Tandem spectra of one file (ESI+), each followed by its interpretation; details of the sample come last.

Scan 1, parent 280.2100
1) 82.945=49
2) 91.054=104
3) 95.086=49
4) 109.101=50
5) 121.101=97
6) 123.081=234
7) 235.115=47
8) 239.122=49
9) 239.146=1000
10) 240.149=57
Small ions: 121.101 C9H13+, 109.101 C8H13+, 91.054 C7H7+. RT 206 s.

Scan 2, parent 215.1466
1) 69.070=43 [C5H9+]
2) 77.006=121 [C2H5OS+]
3) 81.070=91 [C6H9+]
4) 83.086=108 [C6H11+]
5) 95.086=164 [C7H11+]
6) 97.101=48 [C7H13+]
7) 109.101=202 [C8H13+]
8) 123.117=62 [C9H15+ (loss of C3H8OS)]
9) 165.164=65 [C12H21+ (loss of H2OS)]
10) 215.147=1000 [C12H23OS+ precursor]
Ion C12H23OS+, likely [M+H]+ of C12H22OS; structure open. Estimated probability 0.90. RT 206 s.

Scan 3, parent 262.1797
1) 119.049=149 [C8H7O+]
2) 146.097=73 [C10H12N+]
3) 164.107=211 [C10H14NO+ (loss of C6H10O)]
4) 178.123=121 [C11H16NO+ (loss of C5H8O)]
5) 192.138=138 [C12H18NO+ (loss of C4H6O)]
6) 202.159=139 [C14H20N+ (loss of C2H4O2)]
7) 206.154=249 [C13H20NO+ (loss of C3H4O)]
8) 217.161=176
9) 220.170=1000 [C14H22NO+ (loss of C2H2O)]
10) 262.180=100 [C16H24NO2+ precursor]
Ion C16H24NO2+, likely [M+H]+ of C16H23NO2; structure open. Estimated probability 0.78. RT 206 s.

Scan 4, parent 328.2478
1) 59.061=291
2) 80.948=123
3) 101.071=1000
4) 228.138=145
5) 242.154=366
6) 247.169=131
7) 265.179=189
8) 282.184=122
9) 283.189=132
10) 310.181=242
Ion formula C18H34NO4+; adduct and structure open. A better scan would help confirm this. Much of the strong signal is not assigned to this ion. RT 207 s.

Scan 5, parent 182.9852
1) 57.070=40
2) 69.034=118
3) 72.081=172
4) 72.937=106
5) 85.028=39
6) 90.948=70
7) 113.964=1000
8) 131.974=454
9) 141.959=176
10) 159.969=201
Reads as inorganic or metal-containing ion. Estimated probability 0.80. RT 207 s.

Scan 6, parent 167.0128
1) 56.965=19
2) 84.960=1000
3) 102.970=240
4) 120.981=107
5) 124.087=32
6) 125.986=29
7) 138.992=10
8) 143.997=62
Reads as calcium adduct ion (CaC5H7N2O2+). Estimated probability 0.89. RT 207 s.

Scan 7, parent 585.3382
1) 81.070=106 [C6H9+]
2) 84.081=83 [C5H10N+]
3) 102.092=112 [C5H12NO+]
4) 115.039=56 [C5H7O3+]
5) 123.117=304 [C9H15+]
6) 159.065=211 [C7H11O4+]
7) 202.107=107 [C9H16NO4+]
8) 216.123=1000 [C10H18NO4+]
9) 371.219=104 [C18H31N2O6+]
10) 585.338=162 [C29H49N2O10+ precursor]
Tentative composition C29H49N2O10+. Estimated probability 0.58. RT 207 s.

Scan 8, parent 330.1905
1) 56.050=318 [C3H6N+]
2) 58.066=203 [C3H8N+]
3) 81.070=531 [C6H9+]
4) 82.065=156 [C5H8N+]
5) 101.071=253
6) 116.071=226 [C5H10NO2+]
7) 121.101=118 [C9H13+]
8) 123.117=188 [C9H15+]
9) 138.128=1000 [C9H16N+]
10) 270.170=340 [C14H24NO4+ (loss of C2H4O2)]
Ion C16H28NO6+, likely [M+H]+ of C16H27NO6; structure open. Estimated probability 0.81. RT 208 s.

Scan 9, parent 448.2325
1) 69.034=49 [C4H5O+]
2) 119.049=89 [C8H7O+]
3) 119.085=109 [C9H11+]
4) 120.089=50
5) 123.081=28
6) 129.055=46 [C6H9O3+]
7) 133.065=1000 [C9H9O+]
8) 134.068=178
9) 135.080=96 [C9H11O+]
10) 195.139=71 [C12H19O2+]
Ion C24H34NO7+, likely [M+NH4]+ of C24H30O7; structure open. Estimated probability 0.74. RT 208 s.

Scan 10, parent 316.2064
1) 57.070=65 [C4H9+]
2) 91.054=811 [C7H7+]
3) 101.071=174
4) 109.101=63 [C8H13+]
5) 224.144=67 [C16H18N+ (loss of C7H8)]
6) 246.150=54
7) 260.163=72
8) 274.181=65
9) 298.179=124
10) 316.206=1000 [C23H26N+ precursor]
Tentative composition C23H26N+. Estimated probability 0.54. RT 209 s.

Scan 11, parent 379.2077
1) 56.050=283 [C3H6N+]
2) 83.049=372 [C5H7O+]
3) 84.045=610 [C4H6NO+]
4) 86.060=261 [C4H8NO+]
5) 107.085=203 [C8H11+]
6) 122.109=315
7) 123.117=1000 [C9H15+]
8) 125.096=460 [C8H13O+]
9) 170.118=319 [C9H16NO2+]
10) 344.171=170 [C16H26NO7+ (loss of H2O + NH3)]
Tentative composition C16H31N2O8+. Estimated probability 0.61. RT 209 s.

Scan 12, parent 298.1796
1) 95.086=436 [C7H11+]
2) 109.101=316 [C8H13+]
3) 123.080=410 [C8H11O+]
4) 133.065=1000 [C9H9O+]
5) 141.091=304 [C8H13O2+]
6) 253.162=932
7) 256.170=787 [C17H22NO+ (loss of C2H2O)]
8) 270.185=333 [C18H24NO+ (loss of CO)]
9) 280.170=687 [C19H22NO+ (loss of H2O)]
10) 298.180=827 [C19H24NO2+ precursor]
Ion formula C19H24NO2+; adduct and structure open. A better scan would help confirm this. Estimated probability 0.92. RT 210 s.

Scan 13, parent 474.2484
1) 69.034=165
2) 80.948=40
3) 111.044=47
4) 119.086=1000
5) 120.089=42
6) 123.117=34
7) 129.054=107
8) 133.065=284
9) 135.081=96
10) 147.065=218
Small ions: 135.081 C9H11O+, 119.086 C9H11+, 69.034 C4H5O+. Ranked ion formulas (unconfirmed): C26H36NO7+ (81% of fragment height). RT 210 s.

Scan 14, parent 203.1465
1) 55.055=121 [C4H7+]
2) 62.990=44 [CH3OS+]
3) 69.070=186 [C5H9+]
4) 71.086=52 [C5H11+]
5) 77.006=313 [C2H5OS+]
6) 83.086=174 [C6H11+]
7) 95.086=51 [C7H11+]
8) 97.101=230 [C7H13+]
9) 111.117=52 [C8H15+ (loss of C3H8OS)]
10) 203.147=1000 [C11H23OS+ precursor]
Ion C11H23OS+, likely [M+H]+ of C11H22OS; structure open. Estimated probability 0.76. RT 211 s.

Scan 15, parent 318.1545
1) 71.049=165 [C4H7O+]
2) 83.049=591 [C5H7O+]
3) 88.076=149
4) 99.044=1000 [C5H7O2+]
5) 101.071=259
6) 102.091=115
7) 115.039=736 [C5H7O3+]
8) 133.050=108 [C5H9O4+]
9) 232.170=157
10) 256.264=648
Tentative composition C14H24NO7+. Estimated probability 0.65. RT 211 s.

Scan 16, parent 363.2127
1) 57.070=112 [C4H9+]
2) 80.948=216
3) 83.049=534 [C5H7O+]
4) 99.044=1000 [C5H7O2+]
5) 101.071=100
6) 115.039=710 [C5H7O3+]
7) 133.049=393 [C5H9O4+]
8) 135.081=96 [C9H11O+]
9) 149.024=120 [C8H5O3+]
10) 256.264=192
Tentative composition C19H32NaO5+. A better scan would help confirm this. Estimated probability 0.72. RT 211 s.

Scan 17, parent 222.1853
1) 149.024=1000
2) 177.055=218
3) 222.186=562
Ion formula C14H24NO+; adduct and structure open. A better scan would help confirm this. Much of the strong signal is not assigned to this ion. RT 212 s.

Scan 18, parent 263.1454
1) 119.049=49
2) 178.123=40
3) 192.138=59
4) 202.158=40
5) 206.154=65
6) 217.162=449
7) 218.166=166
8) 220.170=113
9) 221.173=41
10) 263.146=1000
No confident match or formula. RT 212 s.

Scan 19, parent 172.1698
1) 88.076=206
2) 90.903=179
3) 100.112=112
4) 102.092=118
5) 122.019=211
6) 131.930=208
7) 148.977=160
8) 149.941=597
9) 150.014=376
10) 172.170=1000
Ion C10H22NO+, likely [M+H]+ of C10H21NO; structure open. Much of the strong signal is not assigned to this ion. RT 215 s.

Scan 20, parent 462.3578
1) 80.948=156
2) 83.049=139 [C5H7O+]
3) 107.086=47 [C8H11+]
4) 133.065=738 [C9H9O+]
5) 134.068=44
6) 219.174=166 [C15H23O+]
7) 234.184=47
8) 266.175=72 [C15H24NO3+]
9) 362.269=338 [C22H36NO3+]
10) 462.357=1000 [C28H48NO4+ precursor]
Tentative composition C28H48NO4+. Estimated probability 0.78. RT 215 s.
Possible structures for C28H47NO4 [M+H]+ (probability): 0.10 CC(C)(C)c1cc(CCC(=O)OCCN2C(C)(C)CC(O)CC2(C)C)cc(C(C)(C)C)c1O (in silico) | 0.10 CCCCc1cc(CCC(=O)OCCN2C(C)(C)CC(O)CC2(C)C)cc(CCCC)c1O | 0.05 CC(C)(C)c1cc(CCC(=O)OC2CC(C)(C)N(CCO)C(C)(C)C2)cc(C(C)(C)C)c1O | 0.75 something else

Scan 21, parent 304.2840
1) 57.070=184 [C4H9+]
2) 58.066=74 [C3H8N+]
3) 71.086=172 [C5H11+]
4) 74.060=123 [C3H8NO+]
5) 85.101=97 [C6H13+]
6) 88.076=165 [C4H10NO+]
7) 122.081=259 [C4H12NO3+]
8) 256.263=134 [C16H34NO+ (loss of CH4O2)]
9) 263.144=106
10) 304.284=1000 [C17H38NO3+ precursor]
Ion C17H38NO3+, likely [M+H]+ of C17H37NO3; structure open. Likely class: Organonitrogen compounds. Estimated probability 0.81. RT 215 s.
Possible structures for C17H37NO3 [M+H]+ (probability): 0.49 N,N-bis(2-hydroxyethyl)tridecan-1-amine oxide, CCCCCCCCCCCCC[N+]([O-])(CCO)CCO | 0.51 something else

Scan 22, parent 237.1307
1) 57.070=44 [C4H9+]
2) 91.054=60 [C7H7+]
3) 95.085=35 [C7H11+]
4) 127.111=44 [C8H15O+]
5) 149.042=144 [C9H9S+ (loss of C5H12O)]
6) 151.112=55 [C10H15O+ (loss of C4H6S)]
7) 163.058=302 [C10H11S+ (loss of C4H10O)]
8) 177.073=254 [C11H13S+ (loss of C3H8O)]
9) 220.128=64 [C14H20S+•]
10) 237.131=1000 [C14H21OS+ precursor]
Ion C14H21OS+, likely [M+H]+ of C14H20OS; structure open. Estimated probability 0.78. RT 216 s.

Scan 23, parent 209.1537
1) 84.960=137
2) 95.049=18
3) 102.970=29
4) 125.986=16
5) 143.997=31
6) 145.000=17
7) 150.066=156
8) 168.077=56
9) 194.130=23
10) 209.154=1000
Ion formula C13H21O2+; adduct and structure open. A better scan would help confirm this. RT 216 s.

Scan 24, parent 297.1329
1) 69.034=42 [C4H5O+]
2) 95.086=39
3) 109.101=28
4) 123.080=35
5) 133.065=1000 [C9H9O+]
6) 134.068=59
7) 253.162=146
8) 254.155=52
9) 255.158=31
10) 256.169=56
Ion C15H21O6+, likely [M+H]+ of C15H20O6; structure open. Estimated probability 0.90. RT 217 s.

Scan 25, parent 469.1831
1) 80.948=180
2) 133.065=1000 [C9H9O+]
3) 169.159=465 [C11H21O+]
4) 210.150=50
5) 217.161=66
6) 229.162=337
7) 241.162=557
8) 253.161=316
9) 319.116=397 [C15H20NaO6+]
10) 469.183=756 [C24H30NaO8+ precursor]
Tentative composition C24H30NaO8+. A better scan would help confirm this. Estimated probability 0.80. RT 217 s.

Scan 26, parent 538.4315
1) 80.948=284
2) 82.945=48
3) 87.044=50 [C4H7O2+]
4) 89.060=187
5) 119.132=54
6) 256.263=465 [C16H34NO+]
7) 300.289=368 [C18H38NO2+]
8) 365.692=50
9) 388.342=459 [C22H46NO4+]
10) 538.431=1000 [C28H60NO8+ precursor]
Tentative composition C28H60NO8+. Estimated probability 0.52. RT 217 s.
Possible structures for C28H59NO8 [M+H]+ (probability): 0.18 CCCCCCCCCCCCCON(C)CCOCCOCCOCCOCCOCCOCCO | 0.82 something else

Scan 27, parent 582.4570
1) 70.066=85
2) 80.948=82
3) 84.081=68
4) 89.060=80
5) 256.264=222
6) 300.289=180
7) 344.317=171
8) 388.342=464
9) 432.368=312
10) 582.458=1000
Ranked ion formulas (unconfirmed): C30H64NO9+ (86% of fragment height). Under C30H64NO9+: fragments: 432.368 C24H50NO5+, 388.342 C22H46NO4+, 344.317 C20H42NO3+, 300.289 C18H38NO2+, 256.264 C16H34NO+, 89.060 C4H9O2+. RT 218 s.

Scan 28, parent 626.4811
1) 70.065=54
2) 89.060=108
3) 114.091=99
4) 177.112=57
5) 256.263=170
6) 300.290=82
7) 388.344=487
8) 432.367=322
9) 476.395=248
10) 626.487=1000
Small ions: 89.060 C4H9O2+, 70.065 C4H8N+. Possible markers: 89.060 (polyethylene glycol unit). RT 218 s.

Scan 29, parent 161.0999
1) 69.070=664 [C5H9+ (loss of C3H8OS)]
2) 77.006=339 [C2H5OS+ (loss of C6H12)]
3) 78.925=53
4) 84.960=213
5) 91.022=49 [C3H7OS+ (loss of C5H10)]
6) 111.117=57 [C8H15+ (loss of H2OS)]
7) 119.086=50
8) 121.016=167
9) 139.027=200
10) 161.099=1000 [C8H17OS+ precursor]
Ion C8H17OS+, likely [M+H]+ of C8H16OS; structure open. A better scan would help confirm this. Estimated probability 0.79. RT 218 s.
Possible structures for C8H16OS [M+H]+ (probability): 0.20 1-sulfinyloctane, CCCCCCCC=S=O | 0.04 3-butyl-1-oxido-2,3,4,5-tetrahydrothiophen-1-ium, CCCCC1CC[S+]([O-])C1 | 0.03 2,4,6-trimethylthiane 1-oxide, CC1CC(C)S(=O)C(C)C1 | 0.73 something else

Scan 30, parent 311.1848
1) 57.070=98 [C4H9+]
2) 59.061=64
3) 153.055=84 [C8H9O3+]
4) 209.117=1000 [C12H17O3+]
5) 237.112=773 [C13H17O4+ (loss of C4H10O)]
6) 238.115=73
7) 255.123=151 [C13H19O5+ (loss of C4H8)]
8) 265.161=90
9) 293.174=83 [C17H25O4+ (loss of H2O)]
10) 311.183=91 [C17H27O5+ precursor]
Ion C17H27O5+, likely [M+H]+ of C17H26O5; structure open. Estimated probability 0.81. RT 219 s.

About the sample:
Source given for the study: environmental samples
Instrument: Q Exactive
Preparation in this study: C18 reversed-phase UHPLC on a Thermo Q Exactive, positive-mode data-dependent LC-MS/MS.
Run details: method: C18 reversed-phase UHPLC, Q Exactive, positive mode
Study: EMP 500 Metabolomics
Keywords: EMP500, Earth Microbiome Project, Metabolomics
